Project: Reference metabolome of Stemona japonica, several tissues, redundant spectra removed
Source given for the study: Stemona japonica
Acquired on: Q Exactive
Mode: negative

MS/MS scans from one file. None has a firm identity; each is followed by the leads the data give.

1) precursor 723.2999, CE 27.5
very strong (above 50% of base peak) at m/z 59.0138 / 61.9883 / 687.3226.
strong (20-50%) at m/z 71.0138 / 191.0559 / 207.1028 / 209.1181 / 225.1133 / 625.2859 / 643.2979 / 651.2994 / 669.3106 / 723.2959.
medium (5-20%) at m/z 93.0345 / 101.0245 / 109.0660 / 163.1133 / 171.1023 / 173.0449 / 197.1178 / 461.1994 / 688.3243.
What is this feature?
Mass differences fit HCl to 687.3226. Small ions: 109.0660 C7H9O-, 101.0245 C4H5O3-, 93.0345 C6H5O-, 71.0138 C3H3O2-, 59.0138 C2H3O2-.

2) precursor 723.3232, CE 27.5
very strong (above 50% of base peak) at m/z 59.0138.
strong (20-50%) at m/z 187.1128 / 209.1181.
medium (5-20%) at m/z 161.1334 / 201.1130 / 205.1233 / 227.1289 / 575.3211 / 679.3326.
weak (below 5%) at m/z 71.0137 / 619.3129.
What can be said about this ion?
Mass differences fit CO2 to 679.3326. Main product ions: 209.1181 C12H17O3-, 187.1128 C13H15O-, 59.0138 C2H3O2-. Tentative composition C36H51O15-.

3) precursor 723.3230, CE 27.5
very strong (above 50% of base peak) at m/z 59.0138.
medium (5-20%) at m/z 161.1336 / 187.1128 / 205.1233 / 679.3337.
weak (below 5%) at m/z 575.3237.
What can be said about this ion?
Mass differences fit CO2 to 679.3337. Tentative composition C36H51O15-.

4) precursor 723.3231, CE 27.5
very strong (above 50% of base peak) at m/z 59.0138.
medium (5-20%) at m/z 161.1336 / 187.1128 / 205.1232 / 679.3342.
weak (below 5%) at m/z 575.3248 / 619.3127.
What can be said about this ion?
Mass differences fit CO2 to 679.3342. Tentative composition C36H51O15-.

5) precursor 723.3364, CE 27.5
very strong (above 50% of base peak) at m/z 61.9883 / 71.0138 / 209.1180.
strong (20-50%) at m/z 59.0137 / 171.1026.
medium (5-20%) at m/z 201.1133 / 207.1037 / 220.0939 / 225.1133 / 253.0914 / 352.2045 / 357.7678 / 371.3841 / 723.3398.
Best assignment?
Small ions: 171.1026 C9H15O3-, 71.0138 C3H3O2-, 59.0137 C2H3O2-.

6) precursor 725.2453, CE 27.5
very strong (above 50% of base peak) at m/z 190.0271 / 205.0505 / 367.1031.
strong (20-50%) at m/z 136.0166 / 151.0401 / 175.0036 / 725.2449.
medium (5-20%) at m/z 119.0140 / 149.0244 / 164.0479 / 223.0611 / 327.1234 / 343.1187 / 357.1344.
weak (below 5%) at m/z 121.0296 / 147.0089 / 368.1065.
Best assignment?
Tentative formulas, best first: C37H41O15- 0.82; C30H46O18P- 0.10. Top candidate: [M-H]- of C37H42O15. If C37H41O15-: fragments: 367.1031 C17H19O9-, 205.0505 C11H9O4-, 151.0401 C8H7O3-.

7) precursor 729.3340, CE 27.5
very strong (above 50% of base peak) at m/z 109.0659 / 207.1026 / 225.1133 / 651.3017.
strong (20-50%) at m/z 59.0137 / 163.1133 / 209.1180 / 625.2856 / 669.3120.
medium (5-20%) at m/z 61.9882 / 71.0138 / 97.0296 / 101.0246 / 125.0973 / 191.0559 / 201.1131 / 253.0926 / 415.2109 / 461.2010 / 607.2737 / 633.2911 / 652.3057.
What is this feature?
Mass differences fit C2H4O2 to 669.3120. Tentative composition C35H53O16-.

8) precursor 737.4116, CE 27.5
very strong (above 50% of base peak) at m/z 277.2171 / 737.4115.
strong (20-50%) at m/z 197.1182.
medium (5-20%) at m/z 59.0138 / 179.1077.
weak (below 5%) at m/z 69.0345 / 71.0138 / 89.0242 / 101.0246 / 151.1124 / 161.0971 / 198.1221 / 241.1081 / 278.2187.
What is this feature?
C39H61O13-; most likely C39H62O13 as [M-H]-. No structure assigned.

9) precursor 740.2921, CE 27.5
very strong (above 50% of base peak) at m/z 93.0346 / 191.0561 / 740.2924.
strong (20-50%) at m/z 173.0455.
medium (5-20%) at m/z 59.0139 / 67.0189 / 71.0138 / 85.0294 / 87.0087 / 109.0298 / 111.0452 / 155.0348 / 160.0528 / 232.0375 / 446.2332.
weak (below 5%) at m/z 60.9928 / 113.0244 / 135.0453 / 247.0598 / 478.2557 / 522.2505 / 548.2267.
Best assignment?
Tentative formulas, best first: C38H46NO14- 0.62. Top candidate: [M-H]- of C38H47NO14. If C38H46NO14-: assigned ions: 191.0561 C7H11O6-, 173.0455 C7H9O5-, 111.0452 C6H7O2-, 93.0346 C6H5O-, 87.0087 C3H3O3-, 67.0189 C4H3O-.

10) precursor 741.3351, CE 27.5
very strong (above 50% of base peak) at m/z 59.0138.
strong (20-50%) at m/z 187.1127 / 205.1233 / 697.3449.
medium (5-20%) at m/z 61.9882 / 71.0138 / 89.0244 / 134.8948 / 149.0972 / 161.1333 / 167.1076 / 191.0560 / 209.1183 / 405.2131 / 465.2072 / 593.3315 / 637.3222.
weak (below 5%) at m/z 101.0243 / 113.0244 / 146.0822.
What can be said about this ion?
Mass differences fit CO2 to 697.3449. Peaks explained: 697.3449 C35H53O14-, 59.0138 C2H3O2-. C36H53O16-; most likely C36H54O16 as [M-H]-. No structure assigned.

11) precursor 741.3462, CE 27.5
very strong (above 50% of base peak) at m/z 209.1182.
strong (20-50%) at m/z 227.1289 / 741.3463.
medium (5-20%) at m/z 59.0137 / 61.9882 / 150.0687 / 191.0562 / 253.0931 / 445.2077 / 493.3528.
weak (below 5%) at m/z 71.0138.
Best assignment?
Small ions: 59.0137 C2H3O2-.

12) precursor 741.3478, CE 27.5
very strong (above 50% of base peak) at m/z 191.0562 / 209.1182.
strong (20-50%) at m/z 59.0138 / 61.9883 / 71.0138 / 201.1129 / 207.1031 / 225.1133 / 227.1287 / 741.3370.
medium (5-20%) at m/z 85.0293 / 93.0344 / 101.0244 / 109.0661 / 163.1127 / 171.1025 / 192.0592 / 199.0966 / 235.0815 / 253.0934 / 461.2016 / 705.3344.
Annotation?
Small ions: 171.1025 C9H15O3-, 109.0661 C7H9O-, 85.0293 C4H5O2-, 71.0138 C3H3O2-, 59.0138 C2H3O2-.

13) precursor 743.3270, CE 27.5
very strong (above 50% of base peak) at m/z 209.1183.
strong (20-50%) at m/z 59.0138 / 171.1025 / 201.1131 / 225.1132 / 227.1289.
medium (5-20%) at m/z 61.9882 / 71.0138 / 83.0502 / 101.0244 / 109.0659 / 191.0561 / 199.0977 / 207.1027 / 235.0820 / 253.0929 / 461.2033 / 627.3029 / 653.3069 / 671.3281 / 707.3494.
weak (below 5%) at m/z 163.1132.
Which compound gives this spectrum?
Small ions: 171.1025 C9H15O3-, 101.0244 C4H5O3-, 83.0502 C5H7O-, 71.0138 C3H3O2-, 59.0138 C2H3O2-. Tentative formulas, best first: C34H51N2O16- 0.23.

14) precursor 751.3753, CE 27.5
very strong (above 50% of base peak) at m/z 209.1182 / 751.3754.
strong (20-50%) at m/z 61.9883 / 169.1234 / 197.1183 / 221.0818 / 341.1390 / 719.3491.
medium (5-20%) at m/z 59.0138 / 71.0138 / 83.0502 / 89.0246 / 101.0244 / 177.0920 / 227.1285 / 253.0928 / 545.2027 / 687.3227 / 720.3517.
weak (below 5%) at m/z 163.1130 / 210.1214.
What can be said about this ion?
Mass differences fit CH4O to 719.3491. Tentative composition C35H59O17-.

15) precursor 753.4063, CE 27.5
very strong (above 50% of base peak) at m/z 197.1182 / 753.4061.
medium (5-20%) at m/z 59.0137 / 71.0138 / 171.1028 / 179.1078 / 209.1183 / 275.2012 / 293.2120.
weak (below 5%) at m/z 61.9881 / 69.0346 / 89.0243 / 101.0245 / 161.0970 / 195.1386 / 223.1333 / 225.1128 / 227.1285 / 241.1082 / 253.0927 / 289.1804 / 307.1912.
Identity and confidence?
Peaks explained: 293.2120 C18H29O3-, 197.1182 C11H17O3-. Tentative composition C39H61O14-.

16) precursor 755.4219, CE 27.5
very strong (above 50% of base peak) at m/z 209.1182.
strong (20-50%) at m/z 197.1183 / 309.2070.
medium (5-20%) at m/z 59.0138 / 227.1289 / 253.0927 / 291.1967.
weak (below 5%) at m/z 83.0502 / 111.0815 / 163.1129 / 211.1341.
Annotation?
Tentative formulas, best first: C39H63O14- 0.88. If C39H63O14-: fragment formulas: 309.2070 C18H29O4-, 291.1967 C18H27O3-, 253.0927 C9H17O8-, 227.1289 C12H19O4-, 209.1182 C12H17O3-, 197.1183 C11H17O3-.

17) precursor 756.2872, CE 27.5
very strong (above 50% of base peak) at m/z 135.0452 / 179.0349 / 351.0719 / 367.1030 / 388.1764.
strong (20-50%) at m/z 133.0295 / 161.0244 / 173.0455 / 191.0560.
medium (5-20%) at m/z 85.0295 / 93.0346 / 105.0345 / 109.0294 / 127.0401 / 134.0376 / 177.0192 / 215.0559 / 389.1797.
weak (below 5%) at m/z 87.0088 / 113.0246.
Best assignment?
Small ions: 127.0401 C6H7O3-, 109.0294 C6H5O2-, 93.0346 C6H5O-, 85.0295 C4H5O2-. Possible markers: 93.0346 (phenolate). Tentative formulas, best first: C38H46NO15- 0.63. Top candidate: [M-H]- of C38H47NO15.

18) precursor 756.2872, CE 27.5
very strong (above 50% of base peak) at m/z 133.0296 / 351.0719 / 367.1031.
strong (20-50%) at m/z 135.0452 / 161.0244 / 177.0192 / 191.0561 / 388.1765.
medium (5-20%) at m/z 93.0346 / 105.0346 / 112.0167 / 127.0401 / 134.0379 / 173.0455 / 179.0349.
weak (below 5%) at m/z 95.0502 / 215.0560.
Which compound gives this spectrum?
Small ions: 127.0401 C6H7O3-, 93.0346 C6H5O-. Tentative formulas, best first: C38H46NO15- 0.62. Top candidate: [M-H]- of C38H47NO15.

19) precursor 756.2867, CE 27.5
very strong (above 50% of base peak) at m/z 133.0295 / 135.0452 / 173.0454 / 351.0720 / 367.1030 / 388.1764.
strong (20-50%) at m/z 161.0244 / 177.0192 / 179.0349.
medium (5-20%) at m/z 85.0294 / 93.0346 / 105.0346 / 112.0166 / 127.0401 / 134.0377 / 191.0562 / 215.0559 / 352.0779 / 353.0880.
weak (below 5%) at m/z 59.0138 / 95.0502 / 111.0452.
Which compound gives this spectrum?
Small ions: 127.0401 C6H7O3-, 93.0346 C6H5O-, 85.0294 C4H5O2-. Possible markers: 93.0346 (phenolate). Tentative formulas, best first: C38H46NO15- 0.55. Top candidate: [M-H]- of C38H47NO15.

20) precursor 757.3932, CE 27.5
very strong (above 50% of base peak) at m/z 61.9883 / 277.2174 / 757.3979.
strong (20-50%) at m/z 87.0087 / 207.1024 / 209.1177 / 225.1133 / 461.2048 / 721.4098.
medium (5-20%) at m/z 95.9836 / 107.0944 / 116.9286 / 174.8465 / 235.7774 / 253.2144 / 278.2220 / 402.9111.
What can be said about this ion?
Small ions: 87.0087 C3H3O3-.

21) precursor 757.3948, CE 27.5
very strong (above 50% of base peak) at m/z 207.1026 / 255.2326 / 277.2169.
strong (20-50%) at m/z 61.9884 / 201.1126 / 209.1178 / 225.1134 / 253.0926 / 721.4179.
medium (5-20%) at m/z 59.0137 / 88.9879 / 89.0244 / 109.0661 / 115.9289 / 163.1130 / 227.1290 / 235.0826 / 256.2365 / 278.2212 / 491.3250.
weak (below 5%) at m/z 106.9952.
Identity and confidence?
Mass differences fit HCl to 721.4179. Small ions: 163.1130 C11H15O-, 109.0661 C7H9O-, 89.0244 C3H5O3-, 59.0137 C2H3O2-. Possible markers: 89.0244 (lactate).

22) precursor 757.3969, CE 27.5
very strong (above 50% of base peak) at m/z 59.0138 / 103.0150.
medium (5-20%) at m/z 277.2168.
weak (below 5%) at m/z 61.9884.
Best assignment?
Small ions: 59.0138 C2H3O2-. Tentative formulas, best first: C33H61N2O17- 0.37.
